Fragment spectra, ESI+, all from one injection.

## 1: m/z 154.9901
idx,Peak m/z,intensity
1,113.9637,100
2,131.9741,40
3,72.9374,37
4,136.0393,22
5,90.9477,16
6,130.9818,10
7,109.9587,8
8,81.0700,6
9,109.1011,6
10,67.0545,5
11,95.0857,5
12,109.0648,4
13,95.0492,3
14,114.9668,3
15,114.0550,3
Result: Likely inorganic or metal-containing ion. tR 0.8 min.

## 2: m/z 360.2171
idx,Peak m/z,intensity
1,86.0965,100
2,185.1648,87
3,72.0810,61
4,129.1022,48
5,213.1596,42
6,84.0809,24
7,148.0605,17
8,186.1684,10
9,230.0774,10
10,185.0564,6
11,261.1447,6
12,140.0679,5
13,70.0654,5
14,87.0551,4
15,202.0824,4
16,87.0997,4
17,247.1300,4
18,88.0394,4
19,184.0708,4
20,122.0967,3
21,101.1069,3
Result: Small ions: 86.0965 C5H12N+, 84.0809 C5H10N+, 72.0810 C4H10N+. No confident formula. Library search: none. tR 0.8 min.

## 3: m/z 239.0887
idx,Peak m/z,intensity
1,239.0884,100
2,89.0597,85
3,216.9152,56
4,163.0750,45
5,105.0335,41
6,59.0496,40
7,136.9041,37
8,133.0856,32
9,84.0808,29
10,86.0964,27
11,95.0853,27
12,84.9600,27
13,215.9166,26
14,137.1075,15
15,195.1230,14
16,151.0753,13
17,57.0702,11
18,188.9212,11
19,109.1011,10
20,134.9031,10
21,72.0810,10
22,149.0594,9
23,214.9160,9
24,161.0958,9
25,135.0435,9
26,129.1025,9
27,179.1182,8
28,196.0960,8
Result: Small ions: 109.1011 C8H13+, 95.0853 C7H11+, 89.0597 C4H9O2+, 86.0964 C5H12N+, 84.0808 C5H10N+, 72.0810 C4H10N+, 59.0496 C3H7O+, 57.0702 C4H9+. No confident formula. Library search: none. tR 0.8 min.

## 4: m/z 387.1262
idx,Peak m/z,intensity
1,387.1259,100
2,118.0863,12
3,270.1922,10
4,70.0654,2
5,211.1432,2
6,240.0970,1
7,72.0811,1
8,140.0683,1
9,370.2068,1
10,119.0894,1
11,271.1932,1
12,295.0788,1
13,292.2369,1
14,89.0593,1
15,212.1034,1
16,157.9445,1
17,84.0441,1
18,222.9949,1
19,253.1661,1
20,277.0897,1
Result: Small ions: 118.0863 C5H12NO2+, 72.0811 C4H10N+, 70.0654 C4H8N+. No confident formula. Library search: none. tR 0.8 min.

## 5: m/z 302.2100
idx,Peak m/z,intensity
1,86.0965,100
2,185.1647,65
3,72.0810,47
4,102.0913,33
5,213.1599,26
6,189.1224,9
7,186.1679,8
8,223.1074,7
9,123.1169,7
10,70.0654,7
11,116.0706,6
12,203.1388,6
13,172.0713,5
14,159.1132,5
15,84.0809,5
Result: Tentative composition C14H28N3O4+. tR 0.8 min.
Ranked candidates for C14H27N3O4 [M+H]+: Leu-Val-Ala, CC(C)CC(N)C(=O)NC(C(=O)NC(C)C(=O)O)C(C)C, p=9%; Leu-Ala-Val, CC(C)CC(N)C(=O)NC(C)C(=O)NC(C(=O)O)C(C)C, p=8%; Ile-Val-Ala, CCC(C)C(N)C(=O)NC(C(=O)NC(C)C(=O)O)C(C)C, p=6%; Val-Leu-Ala, CC(C)CC(NC(=O)C(N)C(C)C)C(=O)NC(C)C(=O)O, p=6%; Val-Ile-Ala, CCC(C)C(NC(=O)C(N)C(C)C)C(=O)NC(C)C(=O)O, p=6%; other, p=65%
Fragment ions: m/z 70.0654 C4H8N+; m/z 72.0810 C4H10N+; m/z 84.0809 C5H10N+; m/z 86.0965 C5H12N+; m/z 102.0913 C5H12NO+; m/z 116.0706 C5H10NO2+; m/z 123.1169 C9H15+; m/z 159.1132 C7H15N2O2+; m/z 172.0713 C6H10N3O3+; m/z 185.1647 C10H21N2O+; m/z 189.1224 C8H17N2O3+; m/z 203.1388 C9H19N2O3+ loss of C5H9NO; m/z 213.1599 C11H21N2O2+ loss of C3H7NO2

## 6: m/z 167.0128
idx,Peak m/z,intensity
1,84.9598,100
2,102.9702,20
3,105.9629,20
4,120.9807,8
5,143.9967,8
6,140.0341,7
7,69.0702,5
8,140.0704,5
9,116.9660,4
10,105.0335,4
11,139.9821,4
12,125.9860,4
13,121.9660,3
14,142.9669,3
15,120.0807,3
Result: Likely inorganic or metal-containing ion. tR 0.8 min.

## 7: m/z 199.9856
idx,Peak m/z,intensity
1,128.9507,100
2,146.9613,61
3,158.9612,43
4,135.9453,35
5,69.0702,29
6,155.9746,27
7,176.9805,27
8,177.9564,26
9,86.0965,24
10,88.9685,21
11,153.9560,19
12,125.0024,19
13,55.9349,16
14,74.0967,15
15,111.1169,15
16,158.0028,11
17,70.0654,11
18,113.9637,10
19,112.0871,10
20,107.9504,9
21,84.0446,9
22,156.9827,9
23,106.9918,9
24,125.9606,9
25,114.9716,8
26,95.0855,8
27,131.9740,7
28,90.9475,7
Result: Likely inorganic or metal-containing ion. tR 0.8 min.

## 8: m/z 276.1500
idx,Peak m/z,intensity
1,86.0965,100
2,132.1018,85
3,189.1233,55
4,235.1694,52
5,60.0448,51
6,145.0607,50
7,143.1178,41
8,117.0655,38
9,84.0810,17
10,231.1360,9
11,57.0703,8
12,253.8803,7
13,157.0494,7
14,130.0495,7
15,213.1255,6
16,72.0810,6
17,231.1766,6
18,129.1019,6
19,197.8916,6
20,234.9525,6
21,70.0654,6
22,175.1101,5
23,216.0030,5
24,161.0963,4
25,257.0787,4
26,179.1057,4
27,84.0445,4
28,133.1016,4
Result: Small ions: 117.0655 C4H9N2O2+, 86.0965 C5H12N+, 84.0810 C5H10N+, 72.0810 C4H10N+, 70.0654 C4H8N+, 60.0448 C2H6NO+, 57.0703 C4H9+. No confident formula. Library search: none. tR 0.8 min.

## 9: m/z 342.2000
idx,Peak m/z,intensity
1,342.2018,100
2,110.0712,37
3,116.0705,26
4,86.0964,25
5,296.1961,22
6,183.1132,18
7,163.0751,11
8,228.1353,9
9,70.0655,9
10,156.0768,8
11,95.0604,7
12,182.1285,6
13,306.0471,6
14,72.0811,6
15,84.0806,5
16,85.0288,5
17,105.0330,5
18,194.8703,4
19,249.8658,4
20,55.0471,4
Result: Mass differences fit CH2O2 to 296.1961. Small ions: 116.0705 C5H10NO2+, 95.0604 C5H7N2+, 86.0964 C5H12N+, 85.0288 C4H5O2+, 84.0806 C5H10N+, 72.0811 C4H10N+, 70.0655 C4H8N+. Formula candidates: C16H28N3O5+ 0.26. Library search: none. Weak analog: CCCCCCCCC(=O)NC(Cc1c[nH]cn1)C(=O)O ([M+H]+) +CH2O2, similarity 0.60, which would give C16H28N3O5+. tR 0.8 min.

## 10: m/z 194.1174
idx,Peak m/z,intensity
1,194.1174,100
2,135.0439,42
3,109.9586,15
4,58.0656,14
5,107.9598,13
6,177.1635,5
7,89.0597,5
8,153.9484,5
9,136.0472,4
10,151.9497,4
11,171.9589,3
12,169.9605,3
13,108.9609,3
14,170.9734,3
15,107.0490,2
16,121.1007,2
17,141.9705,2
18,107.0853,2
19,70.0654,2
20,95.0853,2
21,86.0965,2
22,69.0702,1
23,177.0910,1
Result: Likely formula C11H15NO2 ([M+H]+, ion C11H16NO2+). tR 0.8 min.
Fragment ions: m/z 58.0656 C3H8N+; m/z 70.0654 C4H8N+; m/z 95.0853 C7H11+ loss of C4H5NO2; m/z 107.0490 C7H7O+ loss of C4H9NO; m/z 107.0853 C8H11+ loss of C3H5NO2; m/z 121.1007 C9H13+ loss of C2H3NO2; m/z 135.0439 C8H7O2+ loss of C3H9N; m/z 194.1174 C11H16NO2+ precursor

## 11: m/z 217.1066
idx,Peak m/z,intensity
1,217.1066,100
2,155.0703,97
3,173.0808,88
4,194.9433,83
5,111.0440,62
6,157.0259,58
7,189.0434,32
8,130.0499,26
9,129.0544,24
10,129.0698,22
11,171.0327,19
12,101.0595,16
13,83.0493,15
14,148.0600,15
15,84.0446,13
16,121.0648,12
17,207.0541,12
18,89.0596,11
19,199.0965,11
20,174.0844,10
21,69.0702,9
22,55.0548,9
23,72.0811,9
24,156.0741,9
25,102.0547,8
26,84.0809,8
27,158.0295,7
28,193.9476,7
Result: Tentatively Lactone G (AA-DEG), O=C1CCCCC(=O)OCCOCCO1 or a related isomer (C10H16O5, [M+H]+). tR 0.9 min.
Ranked candidates for C10H16O5 [M+H]+: Lactone G (AA-DEG), O=C1CCCCC(=O)OCCOCCO1, p=36%; other, p=64%
Fragment ions: m/z 55.0548 C4H7+; m/z 69.0702 C5H9+; m/z 83.0493 C5H7O+; m/z 89.0596 C4H9O2+; m/z 101.0595 C5H9O2+; m/z 111.0440 C6H7O2+; m/z 121.0648 C8H9O+ loss of C2H8O4; m/z 129.0544 C6H9O3+ loss of C4H8O2; m/z 155.0703 C8H11O3+ loss of C2H6O2; m/z 173.0808 C8H13O4+ loss of C2H4O; m/z 199.0965 C10H15O4+ loss of H2O; m/z 217.1066 C10H17O5+ precursor

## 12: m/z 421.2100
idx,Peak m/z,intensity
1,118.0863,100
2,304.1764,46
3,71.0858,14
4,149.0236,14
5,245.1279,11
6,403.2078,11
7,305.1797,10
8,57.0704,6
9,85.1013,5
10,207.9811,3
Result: Small ions: 118.0863 C5H12NO2+, 85.1013 C6H13+, 71.0858 C5H11+, 57.0704 C4H9+. No confident formula. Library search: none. tR 0.9 min.

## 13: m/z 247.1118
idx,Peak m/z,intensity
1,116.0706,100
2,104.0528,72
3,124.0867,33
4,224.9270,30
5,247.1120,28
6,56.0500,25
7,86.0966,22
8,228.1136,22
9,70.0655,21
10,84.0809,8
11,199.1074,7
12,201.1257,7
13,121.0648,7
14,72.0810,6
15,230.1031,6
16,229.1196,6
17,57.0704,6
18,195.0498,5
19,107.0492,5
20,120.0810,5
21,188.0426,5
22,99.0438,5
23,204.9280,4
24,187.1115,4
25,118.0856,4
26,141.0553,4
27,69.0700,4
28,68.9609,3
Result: [M+H]+ of C10H18N2O3S; probably Methionylproline, CSCCC(N)C(=O)N1CCCC1C(=O)O or a near isomer. tR 0.9 min.
Ranked candidates for C10H18N2O3S [M+H]+: Methionylproline, CSCCC(N)C(=O)N1CCCC1C(=O)O, p=72%; other, p=28%
Fragment ions: m/z 56.0500 C3H6N+; m/z 57.0704 C4H9+; m/z 70.0655 C4H8N+; m/z 72.0810 C4H10N+; m/z 84.0809 C5H10N+; m/z 86.0966 C5H12N+; m/z 99.0438 C5H7O2+; m/z 104.0528 C4H10NS+; m/z 107.0492 C7H7O+; m/z 116.0706 C5H10NO2+; m/z 118.0856 C5H12NO2+; m/z 120.0810 C8H10N+; m/z 121.0648 C8H9O+; m/z 199.1074 C9H15N2O3+ loss of CH4S; m/z 247.1120 C10H19N2O3S+ precursor

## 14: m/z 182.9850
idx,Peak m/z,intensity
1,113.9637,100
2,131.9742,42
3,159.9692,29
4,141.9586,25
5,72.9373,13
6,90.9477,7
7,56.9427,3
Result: Likely inorganic or metal-containing ion. tR 0.9 min.

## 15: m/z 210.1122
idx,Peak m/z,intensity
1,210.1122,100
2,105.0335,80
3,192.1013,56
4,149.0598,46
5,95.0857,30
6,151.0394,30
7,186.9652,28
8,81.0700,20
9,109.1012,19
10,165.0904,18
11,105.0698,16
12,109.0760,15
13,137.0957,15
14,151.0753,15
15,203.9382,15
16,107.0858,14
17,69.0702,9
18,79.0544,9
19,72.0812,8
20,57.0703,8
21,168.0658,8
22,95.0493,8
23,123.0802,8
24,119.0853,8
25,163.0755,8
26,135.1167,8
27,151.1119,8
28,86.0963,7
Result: Tentatively N,N-bis(2-hydroxyethyl)benzamide, O=C(c1ccccc1)N(CCO)CCO or a related isomer (C11H15NO3, [M+H]+). tR 0.9 min.
Ranked candidates for C11H15NO3 [M+H]+: N,N-bis(2-hydroxyethyl)benzamide, O=C(c1ccccc1)N(CCO)CCO, p=35%; other, p=65%
Fragment ions: m/z 57.0703 C4H9+; m/z 69.0702 C5H9+; m/z 72.0812 C4H10N+; m/z 79.0544 C6H7+; m/z 81.0700 C6H9+; m/z 86.0963 C5H12N+; m/z 95.0493 C6H7O+; m/z 95.0857 C7H11+; m/z 105.0335 C7H5O+; m/z 105.0698 C8H9+; m/z 107.0858 C8H11+; m/z 109.1012 C8H13+; m/z 119.0853 C9H11+ loss of C2H5NO3; m/z 123.0802 C8H11O+ loss of C3H5NO2; m/z 135.1167 C10H15+ loss of CHNO3; m/z 137.0957 C9H13O+ loss of C2H3NO2; m/z 149.0598 C9H9O2+ loss of C2H7NO; m/z 151.0394 C8H7O3+ loss of C3H9N; m/z 151.0753 C9H11O2+ loss of C2H5NO; m/z 151.1119 C10H15O+ loss of CHNO2; m/z 163.0755 C10H11O2+ loss of CH5NO; m/z 165.0904 C10H13O2+ loss of CH3NO; m/z 168.0658 C8H10NO3+ loss of C3H6; m/z 192.1013 C11H14NO2+ loss of H2O; m/z 210.1122 C11H16NO3+ precursor

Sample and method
Organism or sample type: Rattus norvegicus
Acquired on: Q Exactive
Preparation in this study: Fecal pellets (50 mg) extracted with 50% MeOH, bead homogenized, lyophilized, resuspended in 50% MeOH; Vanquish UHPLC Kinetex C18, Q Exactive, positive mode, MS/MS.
Material: feces
Dataset: ONR RatStudy
